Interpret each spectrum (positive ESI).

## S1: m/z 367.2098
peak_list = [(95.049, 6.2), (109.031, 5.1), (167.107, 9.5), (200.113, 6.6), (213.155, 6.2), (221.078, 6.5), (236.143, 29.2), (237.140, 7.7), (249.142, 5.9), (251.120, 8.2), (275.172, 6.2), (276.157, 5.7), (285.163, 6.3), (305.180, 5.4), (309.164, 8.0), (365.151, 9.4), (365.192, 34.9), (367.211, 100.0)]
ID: Ion formula probably C18H32NaO6+. This scan alone may not settle the call. Retention 3.1 min.

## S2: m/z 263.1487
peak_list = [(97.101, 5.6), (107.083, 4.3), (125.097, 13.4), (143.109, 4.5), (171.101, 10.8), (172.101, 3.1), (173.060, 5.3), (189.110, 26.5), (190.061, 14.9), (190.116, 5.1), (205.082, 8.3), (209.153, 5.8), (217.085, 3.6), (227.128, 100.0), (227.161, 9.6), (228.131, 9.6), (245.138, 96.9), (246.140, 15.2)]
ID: C12H23O6+; most likely C12H22O6 as [M+H]+. No structure assigned. Likely class: Hydroxy acids and derivatives. This scan alone may not settle the call. Retention 3.0 min.
Annotated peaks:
245.138 = C12H21O5+ (H2O lost)
227.128 = C12H19O4+ (2 H2O lost)
171.101 = C9H15O3+ (C3H8O3 lost)
125.097 = C8H13O+
97.101 = C7H13+

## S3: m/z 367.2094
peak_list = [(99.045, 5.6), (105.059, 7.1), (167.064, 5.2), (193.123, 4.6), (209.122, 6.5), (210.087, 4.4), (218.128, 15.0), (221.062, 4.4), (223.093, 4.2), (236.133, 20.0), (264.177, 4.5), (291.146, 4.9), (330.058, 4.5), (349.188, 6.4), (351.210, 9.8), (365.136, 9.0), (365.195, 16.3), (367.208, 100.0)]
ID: Ion formula probably C18H32NaO6+. This scan alone may not settle the call. Retention 3.0 min.

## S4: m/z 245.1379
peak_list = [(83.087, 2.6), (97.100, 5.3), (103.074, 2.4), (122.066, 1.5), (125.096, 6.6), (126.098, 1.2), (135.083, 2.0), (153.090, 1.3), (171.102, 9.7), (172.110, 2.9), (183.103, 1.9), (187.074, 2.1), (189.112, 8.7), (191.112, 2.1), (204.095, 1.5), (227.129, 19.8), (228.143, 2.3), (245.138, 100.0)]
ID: Ion formula C12H21O5+; adduct and structure open. Retention 3.0 min.
Annotated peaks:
245.138 = precursor
227.129 = C12H19O4+ (H2O lost)
189.112 = C9H17O4+ (C3H4O lost)
183.103 = C10H15O3+ (C2H6O2 lost)
171.102 = C9H15O3+ (C3H6O2 lost)
153.090 = C9H13O2+ (C3H8O3 lost)
125.096 = C8H13O+
103.074 = C5H11O2+
97.100 = C7H13+
83.087 = C6H11+

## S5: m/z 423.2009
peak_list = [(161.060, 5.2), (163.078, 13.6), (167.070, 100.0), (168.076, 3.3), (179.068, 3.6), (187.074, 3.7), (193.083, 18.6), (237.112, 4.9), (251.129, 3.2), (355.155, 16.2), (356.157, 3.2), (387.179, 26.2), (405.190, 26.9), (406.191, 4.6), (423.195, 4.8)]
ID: [M+H]+ of C22H30O8; best candidate, uncertain: 5,5'-Dimethoxysecoisolariciresinol, COc1cc(CC(CO)C(CO)Cc2cc(OC)c(O)c(OC)c2)cc(OC)c1O. Likely class: Dibenzylbutane lignans. Retention 3.0 min.
Structure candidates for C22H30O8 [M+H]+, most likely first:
5,5'-Dimethoxysecoisolariciresinol, COc1cc(CC(CO)C(CO)Cc2cc(OC)c(O)c(OC)c2)cc(OC)c1O (0.56)
other (0.44)
Annotated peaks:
405.190 = C22H29O7+ (H2O lost)
387.179 = C22H27O6+ (2 H2O lost)
355.155 = C21H23O5+ (CH8O3 lost)
237.112 = C13H17O4+
167.070 = C9H11O3+
161.060 = C10H9O2+

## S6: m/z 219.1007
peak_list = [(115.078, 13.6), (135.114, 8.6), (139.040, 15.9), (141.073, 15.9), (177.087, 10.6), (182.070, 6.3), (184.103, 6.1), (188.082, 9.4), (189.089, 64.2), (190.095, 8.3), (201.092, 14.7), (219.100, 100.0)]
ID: Ion formula C13H15O3+; adduct and structure open. This scan alone may not settle the call. Retention 3.0 min.

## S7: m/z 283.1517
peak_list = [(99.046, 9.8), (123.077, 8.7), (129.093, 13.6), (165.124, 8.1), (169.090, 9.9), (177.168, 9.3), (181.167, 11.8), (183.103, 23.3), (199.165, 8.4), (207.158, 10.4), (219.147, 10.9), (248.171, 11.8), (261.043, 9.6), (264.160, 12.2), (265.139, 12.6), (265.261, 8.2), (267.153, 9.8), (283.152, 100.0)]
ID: Ion formula probably C15H23O5+. This scan alone may not settle the call. Retention 3.1 min.

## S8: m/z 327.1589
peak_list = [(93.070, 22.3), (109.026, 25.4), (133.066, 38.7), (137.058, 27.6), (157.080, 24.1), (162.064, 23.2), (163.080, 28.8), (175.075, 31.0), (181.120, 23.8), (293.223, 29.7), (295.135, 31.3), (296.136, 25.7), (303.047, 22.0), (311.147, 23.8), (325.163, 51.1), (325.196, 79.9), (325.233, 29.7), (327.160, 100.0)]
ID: C20H23O4+; most likely C20H22O4 as [M+H]+. No structure assigned. Much of the strong signal is not assigned to this ion. Retention 2.9 min.

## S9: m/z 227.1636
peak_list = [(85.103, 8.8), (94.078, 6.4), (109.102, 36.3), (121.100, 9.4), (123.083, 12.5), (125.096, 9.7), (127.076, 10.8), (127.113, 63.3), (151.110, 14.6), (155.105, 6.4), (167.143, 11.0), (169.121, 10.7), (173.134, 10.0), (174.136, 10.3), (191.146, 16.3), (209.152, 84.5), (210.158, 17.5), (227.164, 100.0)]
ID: C13H23O3+; most likely C13H22O3 as [M+H]+. No structure assigned. This scan alone may not settle the call. Retention 3.0 min.
Structure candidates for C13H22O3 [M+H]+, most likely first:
6,6-dimethyl-2,5,10-undecanetrione, CC(=O)CCCC(C)(C)C(=O)CCC(C)=O (0.22)
other (0.78)
Annotated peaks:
227.164 = precursor
209.152 = C13H21O2+ (H2O lost)
169.121 = C10H17O2+ (C3H6O lost)
167.143 = C11H19O+ (C2H4O2 lost)
155.105 = C9H15O2+ (C4H8O lost)
127.076 = C7H11O2+
125.096 = C8H13O+
121.100 = C9H13+
109.102 = C8H13+

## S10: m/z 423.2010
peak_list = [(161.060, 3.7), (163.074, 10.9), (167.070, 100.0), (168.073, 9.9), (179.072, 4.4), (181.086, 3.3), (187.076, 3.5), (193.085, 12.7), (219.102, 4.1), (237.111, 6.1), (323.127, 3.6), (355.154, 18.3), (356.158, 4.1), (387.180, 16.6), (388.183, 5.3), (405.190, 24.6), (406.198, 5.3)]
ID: [M+H]+ of C22H30O8; best candidate, uncertain: 5,5'-Dimethoxysecoisolariciresinol, COc1cc(CC(CO)C(CO)Cc2cc(OC)c(O)c(OC)c2)cc(OC)c1O. Likely class: Dibenzylbutane lignans. Retention 3.0 min.
Structure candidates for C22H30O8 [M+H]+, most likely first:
5,5'-Dimethoxysecoisolariciresinol, COc1cc(CC(CO)C(CO)Cc2cc(OC)c(O)c(OC)c2)cc(OC)c1O (0.58)
other (0.42)
Annotated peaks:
405.190 = C22H29O7+ (H2O lost)
387.180 = C22H27O6+ (2 H2O lost)
355.154 = C21H23O5+ (CH8O3 lost)
237.111 = C13H17O4+
219.102 = C13H15O3+
193.085 = C11H13O3+
167.070 = C9H11O3+
163.074 = C10H11O2+

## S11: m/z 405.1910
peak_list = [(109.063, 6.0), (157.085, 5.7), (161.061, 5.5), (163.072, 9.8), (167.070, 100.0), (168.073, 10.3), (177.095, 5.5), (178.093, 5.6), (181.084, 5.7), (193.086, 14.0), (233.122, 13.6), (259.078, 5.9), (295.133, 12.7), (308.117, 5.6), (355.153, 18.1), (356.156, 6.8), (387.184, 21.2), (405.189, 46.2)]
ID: C22H29O7+; most likely C22H28O7 as [M+H]+. No structure assigned. Retention 3.0 min.
Structure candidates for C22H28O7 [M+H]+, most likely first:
COc1cc(CCC(=O)CC(O)CCc2cc(OC)c(O)c(OC)c2)ccc1O (0.14)
other (0.86)
Annotated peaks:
405.189 = precursor
355.153 = C21H23O5+ (CH6O2 lost)
295.133 = C19H19O3+
193.086 = C11H13O3+
181.084 = C10H13O3+
167.070 = C9H11O3+
157.085 = C8H13O3+

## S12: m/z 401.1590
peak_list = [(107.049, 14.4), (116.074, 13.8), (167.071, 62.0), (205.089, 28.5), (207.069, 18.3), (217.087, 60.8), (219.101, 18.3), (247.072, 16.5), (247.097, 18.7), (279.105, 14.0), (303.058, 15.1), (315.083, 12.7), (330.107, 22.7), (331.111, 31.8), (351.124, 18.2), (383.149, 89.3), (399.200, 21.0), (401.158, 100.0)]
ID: Ion formula C22H25O7+; adduct and structure open. Retention 3.1 min.
Structure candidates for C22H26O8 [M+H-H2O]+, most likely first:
syringaresinol, COc1cc(C2OCC3C(c4cc(OC)c(O)c(OC)c4)OCC23)cc(OC)c1O (0.30)
other (0.70)
Annotated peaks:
401.158 = precursor
383.149 = C22H23O6+ (H2O lost)
351.124 = C21H19O5+ (CH6O2 lost)
247.097 = C14H15O4+
219.101 = C13H15O3+
217.087 = C13H13O3+
167.071 = C9H11O3+
107.049 = C7H7O+

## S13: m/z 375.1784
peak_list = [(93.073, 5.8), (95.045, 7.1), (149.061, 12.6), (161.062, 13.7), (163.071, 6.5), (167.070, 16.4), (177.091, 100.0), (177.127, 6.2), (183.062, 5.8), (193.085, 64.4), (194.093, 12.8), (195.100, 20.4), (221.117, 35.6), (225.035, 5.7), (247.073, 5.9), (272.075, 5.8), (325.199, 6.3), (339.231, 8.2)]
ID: C21H27O6+; most likely C21H26O6 as [M+H]+. No structure assigned. Retention 3.1 min.
Structure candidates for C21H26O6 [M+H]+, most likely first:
C=CCc1cc(OC)c(OC(C)C(O)c2ccc(O)c(OC)c2)c(OC)c1 (0.10)
CC=C(C)C(=O)OCC(=CC)C(=O)OCC=Cc1ccc(OC)c(OC)c1 (0.04)
other (0.86)
Annotated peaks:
221.117 = C13H17O3+
195.100 = C11H15O3+
193.085 = C11H13O3+
177.127 = C12H17O+
177.091 = C11H13O2+
167.070 = C9H11O3+

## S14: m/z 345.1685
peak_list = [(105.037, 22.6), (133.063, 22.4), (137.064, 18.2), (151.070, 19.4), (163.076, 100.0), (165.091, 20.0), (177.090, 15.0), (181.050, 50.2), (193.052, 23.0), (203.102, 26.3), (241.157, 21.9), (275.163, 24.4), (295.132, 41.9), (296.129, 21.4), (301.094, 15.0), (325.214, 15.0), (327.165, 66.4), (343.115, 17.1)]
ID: C20H25O5+; most likely C20H24O5 as [M+H]+. No structure assigned. Much of the strong signal is not assigned to this ion. Retention 3.0 min.

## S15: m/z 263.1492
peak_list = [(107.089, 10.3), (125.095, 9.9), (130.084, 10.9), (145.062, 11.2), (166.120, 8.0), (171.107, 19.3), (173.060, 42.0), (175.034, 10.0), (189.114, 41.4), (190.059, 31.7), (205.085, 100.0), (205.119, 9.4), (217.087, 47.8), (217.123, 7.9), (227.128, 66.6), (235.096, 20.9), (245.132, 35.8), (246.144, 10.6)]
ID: Ion formula C12H23O6+; adduct and structure open. This scan alone may not settle the call. Much of the strong signal is not assigned to this ion. Retention 3.0 min.

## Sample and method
Organism: Homo sapiens
MS platform: maXis
Preparation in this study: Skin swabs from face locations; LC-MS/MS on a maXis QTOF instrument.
Run details: treatment: Colgate facial cleanser; time: day 1, 4 hours after first use; material: facial skin swab
Dataset: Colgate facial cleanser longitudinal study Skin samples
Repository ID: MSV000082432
